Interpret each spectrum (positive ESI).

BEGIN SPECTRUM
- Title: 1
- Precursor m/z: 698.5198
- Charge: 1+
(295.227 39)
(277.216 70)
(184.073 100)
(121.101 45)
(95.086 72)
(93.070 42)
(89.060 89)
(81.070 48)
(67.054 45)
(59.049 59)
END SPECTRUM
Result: Small ions: 95.086 C7H11+, 89.060 C4H9O2+, 81.070 C6H9+, 67.054 C5H7+, 59.049 C3H7O+. Retention time: 521 s.

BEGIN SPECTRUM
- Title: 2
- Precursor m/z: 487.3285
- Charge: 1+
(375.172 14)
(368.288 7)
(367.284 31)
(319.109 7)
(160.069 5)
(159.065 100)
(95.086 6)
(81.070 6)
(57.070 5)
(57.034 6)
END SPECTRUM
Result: Ion C26H47O8+, likely [M+H]+ of C26H46O8; structure open. Another ion of the same compound would help confirm this. (p = 0.78). Retention time: 521 s.

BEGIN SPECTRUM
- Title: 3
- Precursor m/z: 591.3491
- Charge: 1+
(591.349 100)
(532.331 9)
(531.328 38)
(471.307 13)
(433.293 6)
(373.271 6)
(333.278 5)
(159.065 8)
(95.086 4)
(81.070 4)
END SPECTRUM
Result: Candidate ion formulas, none certain: C28H51N2O11+ (score 0.53, explains 93%). Losses from the precursor: C2H4O2 to 531.328. Small ions: 95.086 C7H11+, 81.070 C6H9+. Retention time: 523 s.

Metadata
Organism or sample type: Baboon
Instrument: Q Exactive
Study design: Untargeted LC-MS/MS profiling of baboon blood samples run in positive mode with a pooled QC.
Preparation in this study: Polar C18 column, positive polarity, Q Exactive Plus, data-dependent MS2.
Method: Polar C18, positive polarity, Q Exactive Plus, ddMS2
Material: blood
Study: UTEP Baboon Blood Polar-C18 Positive-Polarity QExactivePlus ddMS2
